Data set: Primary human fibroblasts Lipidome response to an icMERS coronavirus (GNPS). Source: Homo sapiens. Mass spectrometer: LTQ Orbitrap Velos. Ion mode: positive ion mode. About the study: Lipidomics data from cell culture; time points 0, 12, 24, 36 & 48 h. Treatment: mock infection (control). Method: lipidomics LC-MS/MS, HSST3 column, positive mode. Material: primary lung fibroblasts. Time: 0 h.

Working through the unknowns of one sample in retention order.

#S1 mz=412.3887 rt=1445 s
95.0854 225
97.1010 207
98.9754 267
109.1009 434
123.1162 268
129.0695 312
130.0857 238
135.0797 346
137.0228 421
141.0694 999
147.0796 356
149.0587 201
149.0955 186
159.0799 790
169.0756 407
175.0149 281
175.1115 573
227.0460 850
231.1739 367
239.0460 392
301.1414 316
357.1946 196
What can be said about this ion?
Fragments with one fitting formula: 141.0694 C11H9+, 129.0695 C10H9+, 123.1162 C9H15+, 109.1009 C8H13+, 97.1010 C7H13+, 95.0854 C7H11+.

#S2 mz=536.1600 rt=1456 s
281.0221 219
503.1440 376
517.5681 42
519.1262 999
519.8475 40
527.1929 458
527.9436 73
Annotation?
Reads as siloxane background ion. This scan alone may not settle the call. Estimated probability 0.93.

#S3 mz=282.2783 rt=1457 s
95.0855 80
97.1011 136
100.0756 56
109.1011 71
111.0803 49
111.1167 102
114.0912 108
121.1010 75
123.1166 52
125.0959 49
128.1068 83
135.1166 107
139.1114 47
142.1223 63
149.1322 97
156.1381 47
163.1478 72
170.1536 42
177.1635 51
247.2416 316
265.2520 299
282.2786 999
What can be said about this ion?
A weak lead: FA 18:1 amide, C18H35NO, [M+H]+. Estimated probability 0.61.
Annotated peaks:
95.0855: C7H11+ (C11H25NO lost)
97.1011: C7H13+ (C11H23NO lost)
100.0756: C5H10NO+ (C13H26 lost)
109.1011: C8H13+ (C10H23NO lost)
111.0803: C7H11O+ (C11H25N lost)
111.1167: C8H15+ (C10H21NO lost)
114.0912: C6H12NO+ (C12H24 lost)
121.1010: C9H13+ (C9H23NO lost)
123.1166: C9H15+ (C9H21NO lost)
125.0959: C8H13O+ (C10H23N lost)
128.1068: C7H14NO+ (C11H22 lost)
135.1166: C10H15+ (C8H21NO lost)
139.1114: C9H15O+ (C9H21N lost)
142.1223: C8H16NO+ (C10H20 lost)
149.1322: C11H17+ (C7H19NO lost)
156.1381: C9H18NO+ (C9H18 lost)
170.1536: C10H20NO+ (C8H16 lost)
247.2416: C18H31+ (H2O + NH3 lost)
265.2520: C18H33O+ (NH3 lost)
282.2786: C18H36NO+ precursor

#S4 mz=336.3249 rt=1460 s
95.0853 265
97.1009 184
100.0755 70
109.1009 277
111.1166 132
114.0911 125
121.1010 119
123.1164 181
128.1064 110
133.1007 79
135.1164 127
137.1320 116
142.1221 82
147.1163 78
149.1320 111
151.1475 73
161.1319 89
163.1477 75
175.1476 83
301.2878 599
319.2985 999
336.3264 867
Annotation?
A weak lead: FA 22:2 amide, C22H41NO, [M+H]+. Estimated probability 0.81.
Annotated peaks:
95.0853: C7H11+
97.1009: C7H13+
100.0755: C5H10NO+
109.1009: C8H13+
111.1166: C8H15+
114.0911: C6H12NO+
121.1010: C9H13+
123.1164: C9H15+
128.1064: C7H14NO+
133.1007: C10H13+
135.1164: C10H15+
137.1320: C10H17+ (C12H25NO lost)
142.1221: C8H16NO+ (C14H26 lost)
147.1163: C11H15+ (C11H27NO lost)
149.1320: C11H17+ (C11H25NO lost)
151.1475: C11H19+ (C11H23NO lost)
161.1319: C12H17+ (C10H25NO lost)
163.1477: C12H19+ (C10H23NO lost)
175.1476: C13H19+ (C9H23NO lost)
301.2878: C22H37+ (H2O + NH3 lost)
319.2985: C22H39O+ (NH3 lost)
336.3264: C22H42NO+ precursor

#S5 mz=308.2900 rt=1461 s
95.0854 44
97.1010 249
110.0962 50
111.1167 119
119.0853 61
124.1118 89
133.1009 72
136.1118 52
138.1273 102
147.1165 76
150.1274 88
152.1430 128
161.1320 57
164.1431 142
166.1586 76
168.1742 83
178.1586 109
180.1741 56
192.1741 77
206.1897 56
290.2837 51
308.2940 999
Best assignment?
Fragments with one fitting formula: 97.1010 C7H13+, 95.0854 C7H11+.

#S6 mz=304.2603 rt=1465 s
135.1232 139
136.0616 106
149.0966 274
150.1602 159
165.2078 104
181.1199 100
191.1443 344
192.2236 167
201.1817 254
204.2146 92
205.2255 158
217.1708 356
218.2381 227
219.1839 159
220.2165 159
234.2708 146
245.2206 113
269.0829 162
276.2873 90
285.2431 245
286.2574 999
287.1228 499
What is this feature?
Ion formula C18H35NNaO+; adduct and structure open. This ion alone may not settle the call.

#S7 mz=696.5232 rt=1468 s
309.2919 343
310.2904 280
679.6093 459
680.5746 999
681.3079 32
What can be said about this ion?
Ion formula C36H74NO11+; adduct and structure open. This scan alone may not settle the call. Much of the strong signal is not assigned to this ion.

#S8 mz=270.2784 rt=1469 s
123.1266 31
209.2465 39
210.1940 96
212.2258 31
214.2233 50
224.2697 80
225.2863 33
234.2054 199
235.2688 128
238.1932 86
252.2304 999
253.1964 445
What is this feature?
Ion formula C17H36NO+; adduct and structure open. This scan alone may not settle the call. Much of the strong signal is not assigned to this ion.

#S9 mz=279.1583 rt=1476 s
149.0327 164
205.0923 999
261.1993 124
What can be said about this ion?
Ion C16H23O4+, likely [M+H]+ of C16H22O4; structure open. Much of the strong signal is not assigned to this ion.

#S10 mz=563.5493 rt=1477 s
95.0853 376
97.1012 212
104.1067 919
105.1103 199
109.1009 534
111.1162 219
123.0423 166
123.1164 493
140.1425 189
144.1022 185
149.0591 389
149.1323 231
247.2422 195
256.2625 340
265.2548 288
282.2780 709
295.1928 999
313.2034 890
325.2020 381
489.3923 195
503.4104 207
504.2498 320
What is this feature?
The ion at 282.2780 would be the monomer if this is a proton-bound dimer. Fragments with one fitting formula: 149.1323 C11H17+, 144.1022 C7H14NO2+, 140.1425 C9H18N+, 123.1164 C9H15+, 111.1162 C8H15+, 109.1009 C8H13+, 104.1067 C5H14NO+, 97.1012 C7H13+, 95.0853 C7H11+. Often a marker: 104.1067 (choline); isomers are possible.

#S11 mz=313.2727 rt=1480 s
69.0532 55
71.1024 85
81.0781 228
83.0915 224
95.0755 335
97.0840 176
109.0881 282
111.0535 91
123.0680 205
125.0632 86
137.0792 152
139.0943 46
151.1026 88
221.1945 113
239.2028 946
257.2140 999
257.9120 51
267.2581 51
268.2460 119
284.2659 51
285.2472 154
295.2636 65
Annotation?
Ion formula C19H37O3+; adduct and structure open. This scan alone may not settle the call. Much of the strong signal is not assigned to this ion.

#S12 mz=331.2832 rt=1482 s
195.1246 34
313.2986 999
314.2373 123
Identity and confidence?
Best ion formula, uncertain: C19H39O4+. This scan alone may not settle the call. Much of the strong signal is not assigned to this ion.

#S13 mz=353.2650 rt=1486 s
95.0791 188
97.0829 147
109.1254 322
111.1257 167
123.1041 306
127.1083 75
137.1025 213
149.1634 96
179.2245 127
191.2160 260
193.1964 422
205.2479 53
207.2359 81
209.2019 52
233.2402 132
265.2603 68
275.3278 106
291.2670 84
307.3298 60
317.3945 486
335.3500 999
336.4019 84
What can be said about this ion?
Best ion formula, uncertain: C19H38NaO4+. This ion alone may not settle the call. Much of the strong signal is not assigned to this ion.

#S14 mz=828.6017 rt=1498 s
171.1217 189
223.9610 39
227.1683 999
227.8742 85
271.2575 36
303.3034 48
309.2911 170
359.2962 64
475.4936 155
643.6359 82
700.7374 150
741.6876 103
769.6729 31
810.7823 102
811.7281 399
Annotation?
Best ion formula, uncertain: C42H86NO14+. This scan alone may not settle the call.

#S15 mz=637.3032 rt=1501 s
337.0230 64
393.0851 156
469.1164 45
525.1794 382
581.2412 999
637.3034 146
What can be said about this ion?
Precursor loses C4H8 to 581.2412. Candidate ion formulas, none certain: C29H49O15+ (92% of fragment height); C27H50NaO15+ (100% of fragment height). The first would be C29H48O15 as [M+H]+. If C29H49O15+: peaks explained: 581.2412 C25H41O15+, 525.1794 C21H33O15+, 469.1164 C17H25O15+, 393.0851 C11H21O15+, 337.0230 C7H13O15+.

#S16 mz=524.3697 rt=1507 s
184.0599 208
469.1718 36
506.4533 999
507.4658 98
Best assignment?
Ion formula C26H55NO7P+; adduct and structure open. This scan alone may not settle the call. Much of the strong signal is not assigned to this ion.

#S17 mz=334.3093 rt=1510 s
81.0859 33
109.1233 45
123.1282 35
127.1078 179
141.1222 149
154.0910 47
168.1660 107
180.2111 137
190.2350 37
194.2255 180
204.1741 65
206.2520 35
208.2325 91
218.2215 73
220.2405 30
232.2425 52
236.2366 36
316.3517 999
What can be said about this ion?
Best ion formula, uncertain: C22H40NO+. This scan alone may not settle the call. Much of the strong signal is not assigned to this ion.

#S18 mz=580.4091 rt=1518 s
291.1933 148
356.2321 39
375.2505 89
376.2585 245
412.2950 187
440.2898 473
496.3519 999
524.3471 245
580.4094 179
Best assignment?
Best ion formula, uncertain: C35H54N3O4+. Estimated probability 0.61.
Annotated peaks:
376.2585: C21H34N3O3+
412.2950: C25H38N3O2+ (C10H16O2 lost)
440.2898: C26H38N3O3+ (C9H16O lost)
496.3519: C30H46N3O3+ (C5H8O lost)
524.3471: C31H46N3O4+ (C4H8 lost)
580.4094: C35H54N3O4+ precursor

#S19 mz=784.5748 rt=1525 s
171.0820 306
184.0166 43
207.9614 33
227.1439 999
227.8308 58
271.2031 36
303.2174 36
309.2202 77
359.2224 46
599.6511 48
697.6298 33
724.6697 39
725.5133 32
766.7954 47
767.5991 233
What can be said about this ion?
Tentatively CCCCCCCCCCCC(=O)OCCOCCOCCOCCOCCOCCOCCOCCOCCOCCOC(=O)CCCCCCC or a related isomer (C40H78O13, [M+NH4]+). This scan alone may not settle the call. Estimated probability 0.68.
Candidates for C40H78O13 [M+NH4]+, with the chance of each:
CCCCCCCCCCCC(=O)OCCOCCOCCOCCOCCOCCOCCOCCOCCOCCOC(=O)CCCCCCC, p=68%
CCCCCCCCCCCC(=O)OCCOCCOCCOCCOCCOCCOCCOCCOCCOCCOC(=O)C(CC)CCCC, p=4%
something else, p=28%
Annotated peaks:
227.1439: C16H19O+
309.2202: C22H29O+
359.2224: C22H31O4+

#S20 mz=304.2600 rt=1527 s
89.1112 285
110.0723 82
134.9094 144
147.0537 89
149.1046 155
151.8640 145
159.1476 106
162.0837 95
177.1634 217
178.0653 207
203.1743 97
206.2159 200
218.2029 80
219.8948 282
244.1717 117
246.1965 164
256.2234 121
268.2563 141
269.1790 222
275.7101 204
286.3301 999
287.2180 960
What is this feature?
Ion formula C18H35NNaO+; adduct and structure open. This ion alone may not settle the call. Much of the strong signal is not assigned to this ion.

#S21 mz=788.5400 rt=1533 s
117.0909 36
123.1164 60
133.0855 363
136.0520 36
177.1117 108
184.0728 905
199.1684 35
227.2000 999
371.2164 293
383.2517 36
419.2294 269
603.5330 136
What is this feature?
Probably PS 36:2, C42H78NO10P, as [M+H]+. Estimated probability 0.78.
Annotated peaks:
123.1164: C9H15+
184.0728: C5H15NO4P+
227.2000: C14H27O2+
371.2164: C16H36O7P+
603.5330: C39H71O4+ (C3H8NO6P lost)

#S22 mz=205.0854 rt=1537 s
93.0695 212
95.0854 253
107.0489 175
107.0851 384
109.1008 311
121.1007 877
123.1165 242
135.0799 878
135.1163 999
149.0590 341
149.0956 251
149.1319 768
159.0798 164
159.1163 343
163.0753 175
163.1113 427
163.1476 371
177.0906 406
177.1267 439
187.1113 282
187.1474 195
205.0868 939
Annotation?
Ion formula C12H13O3+; adduct and structure open.
